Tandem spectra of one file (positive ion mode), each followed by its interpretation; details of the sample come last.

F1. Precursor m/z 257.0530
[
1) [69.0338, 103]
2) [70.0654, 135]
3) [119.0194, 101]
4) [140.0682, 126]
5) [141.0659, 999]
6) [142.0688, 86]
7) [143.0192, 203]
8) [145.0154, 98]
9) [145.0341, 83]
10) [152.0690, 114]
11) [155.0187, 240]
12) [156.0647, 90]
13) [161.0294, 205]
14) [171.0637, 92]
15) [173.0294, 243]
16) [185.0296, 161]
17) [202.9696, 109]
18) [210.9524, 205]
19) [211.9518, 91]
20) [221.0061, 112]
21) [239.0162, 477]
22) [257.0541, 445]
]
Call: Small ions: 70.0654 C4H8N+, 69.0338 C4H5O+. Formula: undetermined. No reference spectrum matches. Observed at 19 s.

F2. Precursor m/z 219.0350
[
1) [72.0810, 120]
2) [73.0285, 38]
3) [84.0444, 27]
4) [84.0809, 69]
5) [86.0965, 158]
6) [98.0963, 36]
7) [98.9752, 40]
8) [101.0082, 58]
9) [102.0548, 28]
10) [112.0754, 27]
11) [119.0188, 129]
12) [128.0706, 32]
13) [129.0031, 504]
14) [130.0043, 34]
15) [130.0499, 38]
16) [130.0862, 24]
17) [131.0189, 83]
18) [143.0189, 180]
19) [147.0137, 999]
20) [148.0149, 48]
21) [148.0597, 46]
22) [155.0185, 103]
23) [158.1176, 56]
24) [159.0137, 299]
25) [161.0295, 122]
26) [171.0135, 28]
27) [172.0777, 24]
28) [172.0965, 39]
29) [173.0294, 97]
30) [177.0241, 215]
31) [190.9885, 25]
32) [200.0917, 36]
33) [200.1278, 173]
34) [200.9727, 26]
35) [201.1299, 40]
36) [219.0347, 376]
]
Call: Losses from the precursor: C2H2O to 177.0241, C2H4O2 to 159.0137, CH2O2 + H2O to 155.0185. Formula: undetermined. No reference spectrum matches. Observed at 19 s.

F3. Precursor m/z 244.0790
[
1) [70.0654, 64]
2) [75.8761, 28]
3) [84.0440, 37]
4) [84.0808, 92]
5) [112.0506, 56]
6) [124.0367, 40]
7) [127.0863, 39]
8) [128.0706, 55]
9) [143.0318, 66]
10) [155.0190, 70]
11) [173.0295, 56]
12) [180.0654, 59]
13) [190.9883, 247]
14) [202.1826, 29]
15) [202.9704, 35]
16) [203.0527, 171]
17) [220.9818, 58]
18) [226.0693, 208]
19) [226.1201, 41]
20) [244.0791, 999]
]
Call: Ion C8H15NNaO6+, likely [M+Na]+ of C8H15NO6; structure open. (p = 0.70). Observed at 19 s.
Fragment ions: 244.0791: C8H15NNaO6+ precursor; 226.0693: C8H13NNaO5+ (H2O lost); 203.0527: C6H12NaO6+ (C2H3N lost); 143.0318: C4H8NaO4+; 128.0706: C6H10NO2+; 124.0367: C4H7NNaO2+; 84.0808: C5H10N+; 84.0440: C4H6NO+; 70.0654: C4H8N+

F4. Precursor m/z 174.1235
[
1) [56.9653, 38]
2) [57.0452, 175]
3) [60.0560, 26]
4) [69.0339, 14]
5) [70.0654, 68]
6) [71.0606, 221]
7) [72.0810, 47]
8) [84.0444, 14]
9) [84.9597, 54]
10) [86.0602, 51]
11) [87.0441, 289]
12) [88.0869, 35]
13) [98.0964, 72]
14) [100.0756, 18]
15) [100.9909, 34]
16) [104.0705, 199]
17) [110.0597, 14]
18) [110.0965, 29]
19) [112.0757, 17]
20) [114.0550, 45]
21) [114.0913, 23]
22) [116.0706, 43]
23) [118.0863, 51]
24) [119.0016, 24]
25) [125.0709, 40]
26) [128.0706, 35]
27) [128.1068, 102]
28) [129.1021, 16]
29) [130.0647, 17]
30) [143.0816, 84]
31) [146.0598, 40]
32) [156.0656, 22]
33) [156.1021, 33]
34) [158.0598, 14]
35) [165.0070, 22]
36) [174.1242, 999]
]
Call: Ion C7H16N3O2+, likely [M+H]+ of C7H15N3O2; structure open. Likely class: Carboxylic acids and derivatives. (p = 0.90). Observed at 23 s.
Fragment ions: 174.1242: C7H16N3O2+ precursor; 143.0816: C6H11N2O2+ (CH5N lost); 129.1021: C6H13N2O+ (CH3NO lost); 128.0706: C6H10NO2+ (CH6N2 lost); 125.0709: C6H9N2O+ (CH7NO lost); 118.0863: C5H12NO2+ (C2H4N2 lost); 116.0706: C5H10NO2+ (C2H6N2 lost); 114.0913: C6H12NO+ (CH4N2O lost); 114.0550: C5H8NO2+ (C2H8N2 lost); 112.0757: C6H10NO+ (CH6N2O lost); 110.0597: C6H8NO+ (CH8N2O lost); 104.0705: C4H10NO2+ (C3H6N2 lost); 100.0756: C5H10NO+ (C2H6N2O lost); 98.0964: C6H12N+ (CH4N2O2 lost); 88.0869: C3H10N3+ (C4H6O2 lost); 87.0441: C4H7O2+ (C3H9N3 lost); 86.0602: C4H8NO+ (C3H8N2O lost); 84.0444: C4H6NO+ (C3H10N2O lost); 72.0810: C4H10N+; 71.0606: C3H7N2+; 70.0654: C4H8N+; 69.0339: C4H5O+; 57.0452: C2H5N2+
Ranked candidates for C7H15N3O2 [M+H]+: CN=C(NC)NCCCC(=O)O (in silico) (0.21); not listed (0.79)

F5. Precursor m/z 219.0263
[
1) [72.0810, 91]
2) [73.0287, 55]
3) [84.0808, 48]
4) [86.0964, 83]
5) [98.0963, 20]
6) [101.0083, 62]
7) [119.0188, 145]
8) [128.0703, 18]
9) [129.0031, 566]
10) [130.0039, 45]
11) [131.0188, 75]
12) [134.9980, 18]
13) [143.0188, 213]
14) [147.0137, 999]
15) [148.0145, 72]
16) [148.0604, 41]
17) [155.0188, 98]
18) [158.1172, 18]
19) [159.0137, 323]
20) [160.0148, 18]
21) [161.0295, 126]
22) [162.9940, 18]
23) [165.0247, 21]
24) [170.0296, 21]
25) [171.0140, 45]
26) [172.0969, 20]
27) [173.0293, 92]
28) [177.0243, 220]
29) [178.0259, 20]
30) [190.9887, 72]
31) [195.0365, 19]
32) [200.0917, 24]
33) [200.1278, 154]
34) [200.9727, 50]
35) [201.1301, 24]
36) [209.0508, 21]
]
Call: Small ions: 73.0287 C3H5O2+. Formula: undetermined. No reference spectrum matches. Observed at 17 s.

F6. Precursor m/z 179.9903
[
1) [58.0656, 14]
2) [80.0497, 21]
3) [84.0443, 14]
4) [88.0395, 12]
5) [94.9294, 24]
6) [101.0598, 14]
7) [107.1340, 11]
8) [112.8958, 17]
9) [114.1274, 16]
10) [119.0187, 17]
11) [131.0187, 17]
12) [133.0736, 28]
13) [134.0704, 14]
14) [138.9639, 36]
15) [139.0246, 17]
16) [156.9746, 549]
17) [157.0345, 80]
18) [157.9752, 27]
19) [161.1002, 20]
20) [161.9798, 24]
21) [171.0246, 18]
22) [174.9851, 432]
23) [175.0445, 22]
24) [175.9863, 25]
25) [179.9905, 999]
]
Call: Likely inorganic or metal-containing ion. (p = 0.80). Observed at 16 s.

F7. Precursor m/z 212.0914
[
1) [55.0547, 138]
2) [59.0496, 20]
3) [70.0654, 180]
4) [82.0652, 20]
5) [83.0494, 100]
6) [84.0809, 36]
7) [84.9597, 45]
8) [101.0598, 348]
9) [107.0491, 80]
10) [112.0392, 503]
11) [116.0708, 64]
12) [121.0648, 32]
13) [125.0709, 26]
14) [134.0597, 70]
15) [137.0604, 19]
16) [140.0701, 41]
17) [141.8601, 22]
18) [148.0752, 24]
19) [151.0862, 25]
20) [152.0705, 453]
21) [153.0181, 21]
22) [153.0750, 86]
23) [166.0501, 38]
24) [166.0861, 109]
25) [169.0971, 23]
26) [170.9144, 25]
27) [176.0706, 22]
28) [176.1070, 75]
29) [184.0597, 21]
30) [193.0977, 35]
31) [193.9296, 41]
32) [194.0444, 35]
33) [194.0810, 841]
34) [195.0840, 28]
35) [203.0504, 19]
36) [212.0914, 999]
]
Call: Ion C10H14NO4+, likely [M+H]+ of C10H13NO4; structure open. This scan alone may not settle the call. (p = 0.71). Observed at 24 s.
Fragment ions: 212.0914: C10H14NO4+ precursor; 194.0810: C10H12NO3+ (H2O lost); 166.0861: C9H12NO2+ (CH2O2 lost); 166.0501: C8H8NO3+ (C2H6O lost); 152.0705: C8H10NO2+ (C2H4O2 lost); 140.0701: C7H10NO2+ (C3H4O2 lost); 134.0597: C8H8NO+ (C2H6O3 lost); 116.0708: C5H10NO2+ (C5H4O2 lost); 112.0392: C5H6NO2+; 107.0491: C7H7O+; 101.0598: C5H9O2+; 84.0809: C5H10N+; 83.0494: C5H7O+; 70.0654: C4H8N+; 55.0547: C4H7+

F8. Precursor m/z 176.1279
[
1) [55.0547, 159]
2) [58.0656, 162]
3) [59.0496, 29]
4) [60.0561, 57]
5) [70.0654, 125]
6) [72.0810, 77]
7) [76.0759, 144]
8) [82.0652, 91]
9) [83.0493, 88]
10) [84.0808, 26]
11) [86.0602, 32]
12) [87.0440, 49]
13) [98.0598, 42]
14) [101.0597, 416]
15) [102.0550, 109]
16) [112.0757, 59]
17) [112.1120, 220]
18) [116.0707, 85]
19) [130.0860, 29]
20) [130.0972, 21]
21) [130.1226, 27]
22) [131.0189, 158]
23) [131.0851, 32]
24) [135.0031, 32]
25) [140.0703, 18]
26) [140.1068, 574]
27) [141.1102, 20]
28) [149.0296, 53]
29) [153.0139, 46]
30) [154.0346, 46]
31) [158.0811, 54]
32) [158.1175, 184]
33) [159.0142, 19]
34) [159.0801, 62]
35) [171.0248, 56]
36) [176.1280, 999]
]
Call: [M+H]+ of C8H17NO3; best candidate, uncertain: 5-(2-hydroxypropylamino)pentanoic acid, CC(O)CNCCCCC(=O)O. (p = 0.60). Observed at 22 s.
Fragment ions: 176.1280: C8H18NO3+ precursor; 158.1175: C8H16NO2+ (H2O lost); 140.1068: C8H14NO+ (2 H2O lost); 130.1226: C7H16NO+ (CH2O2 lost); 130.0860: C6H12NO2+ (C2H6O lost); 116.0707: C5H10NO2+ (C3H8O lost); 112.1120: C7H14N+ (CH2O2 + H2O lost); 112.0757: C6H10NO+ (C2H8O2 lost); 102.0550: C4H8NO2+ (C4H10O lost); 101.0597: C5H9O2+ (C3H9NO lost); 98.0598: C5H8NO+ (C3H10O2 lost); 87.0440: C4H7O2+ (C4H11NO lost); 86.0602: C4H8NO+ (C4H10O2 lost); 84.0808: C5H10N+ (C3H8O3 lost); 83.0493: C5H7O+ (C3H11NO2 lost); 82.0652: C5H8N+ (C3H10O3 lost); 76.0759: C3H10NO+; 72.0810: C4H10N+; 70.0654: C4H8N+; 59.0496: C3H7O+; 58.0656: C3H8N+; 55.0547: C4H7+
Ranked candidates for C8H17NO3 [M+H]+: 5-(2-hydroxypropylamino)pentanoic acid, CC(O)CNCCCCC(=O)O (0.60); 5-(3-hydroxypropylamino)pentanoic acid, O=C(O)CCCCNCCCO (0.09); not listed (0.31)

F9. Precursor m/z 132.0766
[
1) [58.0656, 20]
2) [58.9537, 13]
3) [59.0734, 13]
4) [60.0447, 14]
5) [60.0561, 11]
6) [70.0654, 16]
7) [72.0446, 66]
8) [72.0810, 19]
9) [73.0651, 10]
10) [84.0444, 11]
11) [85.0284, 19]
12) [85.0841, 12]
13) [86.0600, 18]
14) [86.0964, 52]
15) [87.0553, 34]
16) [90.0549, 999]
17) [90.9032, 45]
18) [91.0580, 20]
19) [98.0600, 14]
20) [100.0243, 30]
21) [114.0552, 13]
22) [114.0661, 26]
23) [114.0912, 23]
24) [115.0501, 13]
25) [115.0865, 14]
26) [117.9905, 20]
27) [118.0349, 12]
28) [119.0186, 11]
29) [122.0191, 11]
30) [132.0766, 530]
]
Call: [M+H]+ of C4H9N3O2; best candidate, uncertain: Creatine, CN(CC(=O)O)C(=N)N. (p = 0.70). Observed at 17 s.
Fragment ions: 132.0766: C4H10N3O2+ precursor; 90.0549: C3H8NO2+ (CH2N2 lost); 72.0446: C3H6NO+ (CH4N2O lost)
Ranked candidates for C4H9N3O2 [M+H]+: Creatine, CN(CC(=O)O)C(=N)N (0.70); 2-carbamimidamidopropanoic acid, CC(NC(=N)N)C(=O)O (0.04); not listed (0.26)

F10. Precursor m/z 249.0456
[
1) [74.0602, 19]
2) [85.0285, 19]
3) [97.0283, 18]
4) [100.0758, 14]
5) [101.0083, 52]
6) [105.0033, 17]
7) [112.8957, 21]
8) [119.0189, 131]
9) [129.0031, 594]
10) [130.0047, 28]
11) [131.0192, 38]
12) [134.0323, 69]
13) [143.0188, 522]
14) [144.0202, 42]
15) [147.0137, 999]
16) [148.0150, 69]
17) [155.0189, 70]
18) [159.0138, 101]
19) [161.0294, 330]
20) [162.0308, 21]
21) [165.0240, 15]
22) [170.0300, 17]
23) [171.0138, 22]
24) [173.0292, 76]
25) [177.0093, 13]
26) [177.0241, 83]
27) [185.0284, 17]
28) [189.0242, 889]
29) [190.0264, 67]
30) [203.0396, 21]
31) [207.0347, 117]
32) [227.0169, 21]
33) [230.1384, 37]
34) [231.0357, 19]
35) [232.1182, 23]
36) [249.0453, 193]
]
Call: Losses from the precursor: C2H2O to 207.0347, C2H4O2 to 189.0242. Formula: undetermined. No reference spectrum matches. Observed at 18 s.

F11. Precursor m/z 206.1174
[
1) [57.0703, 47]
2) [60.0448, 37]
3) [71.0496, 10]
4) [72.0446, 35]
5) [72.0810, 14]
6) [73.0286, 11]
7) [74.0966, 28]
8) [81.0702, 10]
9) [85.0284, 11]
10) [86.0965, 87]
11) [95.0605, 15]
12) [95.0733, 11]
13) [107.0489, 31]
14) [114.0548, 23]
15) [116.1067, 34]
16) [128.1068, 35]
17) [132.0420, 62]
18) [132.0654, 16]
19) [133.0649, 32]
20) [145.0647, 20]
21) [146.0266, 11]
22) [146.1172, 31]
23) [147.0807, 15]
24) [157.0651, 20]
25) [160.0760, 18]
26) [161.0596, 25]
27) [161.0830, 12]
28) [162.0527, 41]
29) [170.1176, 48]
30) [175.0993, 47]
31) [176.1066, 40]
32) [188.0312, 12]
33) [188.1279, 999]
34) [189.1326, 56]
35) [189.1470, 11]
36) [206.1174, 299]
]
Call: Best ion formula, uncertain: C12H16NO2+. This scan alone may not settle the call. Some main peaks are unassigned, so the spectrum may be mixed. Observed at 24 s.

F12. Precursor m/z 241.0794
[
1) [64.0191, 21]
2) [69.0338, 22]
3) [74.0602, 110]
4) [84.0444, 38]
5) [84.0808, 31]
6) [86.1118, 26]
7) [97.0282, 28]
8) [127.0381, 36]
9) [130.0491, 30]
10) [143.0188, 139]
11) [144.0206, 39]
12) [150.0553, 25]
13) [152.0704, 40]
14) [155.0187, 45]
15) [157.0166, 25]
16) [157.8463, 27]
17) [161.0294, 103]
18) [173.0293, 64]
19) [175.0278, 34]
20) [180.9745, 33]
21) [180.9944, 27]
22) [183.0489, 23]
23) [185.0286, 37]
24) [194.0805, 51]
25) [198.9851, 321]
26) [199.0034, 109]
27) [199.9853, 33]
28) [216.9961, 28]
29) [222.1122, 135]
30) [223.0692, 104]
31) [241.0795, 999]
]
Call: Losses from the precursor: H2O to 223.0692. Small ions: 97.0282 C5H5O2+, 84.0808 C5H10N+, 84.0444 C4H6NO+, 74.0602 C3H8NO+, 69.0338 C4H5O+. Formula: undetermined. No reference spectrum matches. Observed at 20 s.

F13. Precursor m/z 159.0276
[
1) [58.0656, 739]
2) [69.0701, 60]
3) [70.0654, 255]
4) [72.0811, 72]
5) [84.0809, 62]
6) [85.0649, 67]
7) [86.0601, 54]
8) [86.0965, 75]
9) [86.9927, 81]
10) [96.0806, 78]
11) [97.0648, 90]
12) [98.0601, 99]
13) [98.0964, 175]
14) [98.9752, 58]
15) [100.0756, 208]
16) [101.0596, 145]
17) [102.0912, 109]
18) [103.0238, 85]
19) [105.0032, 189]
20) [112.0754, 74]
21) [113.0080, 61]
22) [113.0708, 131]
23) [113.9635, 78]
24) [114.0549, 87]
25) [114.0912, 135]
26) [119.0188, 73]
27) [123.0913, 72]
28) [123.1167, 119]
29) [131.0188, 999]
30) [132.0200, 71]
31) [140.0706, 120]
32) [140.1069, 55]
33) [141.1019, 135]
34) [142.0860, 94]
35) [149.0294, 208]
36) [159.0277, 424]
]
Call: The ion is C5H4N4NaO+. This ion alone may not settle the call. Observed at 22 s.

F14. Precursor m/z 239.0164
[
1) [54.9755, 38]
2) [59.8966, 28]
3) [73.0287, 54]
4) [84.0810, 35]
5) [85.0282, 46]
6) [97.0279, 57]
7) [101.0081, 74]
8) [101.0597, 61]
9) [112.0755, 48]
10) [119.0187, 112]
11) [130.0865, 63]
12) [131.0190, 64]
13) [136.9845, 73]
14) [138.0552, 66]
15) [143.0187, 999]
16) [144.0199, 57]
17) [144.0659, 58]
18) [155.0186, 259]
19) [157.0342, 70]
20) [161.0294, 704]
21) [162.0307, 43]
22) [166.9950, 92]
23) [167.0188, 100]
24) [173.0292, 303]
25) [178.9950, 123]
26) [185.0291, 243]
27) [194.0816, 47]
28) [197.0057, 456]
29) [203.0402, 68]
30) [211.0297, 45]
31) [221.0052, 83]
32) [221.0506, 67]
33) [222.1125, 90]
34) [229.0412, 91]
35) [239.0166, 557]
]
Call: Losses from the precursor: C2H2O to 197.0057, C2H4O2 to 178.9950. Small ions: 97.0279 C5H5O2+, 73.0287 C3H5O2+. Formula: undetermined. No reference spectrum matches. Observed at 19 s.

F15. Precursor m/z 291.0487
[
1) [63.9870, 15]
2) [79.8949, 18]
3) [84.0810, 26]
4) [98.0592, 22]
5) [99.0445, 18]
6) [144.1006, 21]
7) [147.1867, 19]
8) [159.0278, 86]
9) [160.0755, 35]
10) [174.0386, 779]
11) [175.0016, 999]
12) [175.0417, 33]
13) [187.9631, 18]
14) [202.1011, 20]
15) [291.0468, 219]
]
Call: Ion C10H12KN4O4+, likely [M+K]+ of C10H12N4O4; structure open. This ion alone may not settle the call. (p = 0.76). Observed at 23 s.
Fragment ions: 291.0468: C10H12KN4O4+ precursor; 174.0386: C4H6N4O4+•

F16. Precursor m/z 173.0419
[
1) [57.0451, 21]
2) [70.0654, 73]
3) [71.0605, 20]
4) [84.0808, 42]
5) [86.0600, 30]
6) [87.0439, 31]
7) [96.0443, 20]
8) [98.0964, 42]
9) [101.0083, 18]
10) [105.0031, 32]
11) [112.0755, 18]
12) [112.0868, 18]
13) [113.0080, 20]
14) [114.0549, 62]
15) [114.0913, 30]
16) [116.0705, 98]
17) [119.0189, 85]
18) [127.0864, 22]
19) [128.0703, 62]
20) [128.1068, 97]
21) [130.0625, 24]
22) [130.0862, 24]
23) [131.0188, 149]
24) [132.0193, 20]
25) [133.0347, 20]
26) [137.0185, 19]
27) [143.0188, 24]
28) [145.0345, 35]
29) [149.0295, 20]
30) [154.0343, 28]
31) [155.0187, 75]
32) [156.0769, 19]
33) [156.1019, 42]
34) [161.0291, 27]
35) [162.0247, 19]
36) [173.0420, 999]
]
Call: Small ions: 96.0443 C5H6NO+, 87.0439 C4H7O2+, 57.0451 C2H5N2+. Formula: undetermined. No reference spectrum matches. Observed at 17 s.

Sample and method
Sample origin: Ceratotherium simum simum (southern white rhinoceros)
MS platform: Q Exactive
Preparation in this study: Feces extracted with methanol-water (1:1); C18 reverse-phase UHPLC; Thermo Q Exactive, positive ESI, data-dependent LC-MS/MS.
Extract: methanol-water (1:1)
Health: healthy
Method: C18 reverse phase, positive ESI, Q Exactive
Sex: male
Material: feces
Data set: SD Zoo - Rhino fecal samples 2019
Accession: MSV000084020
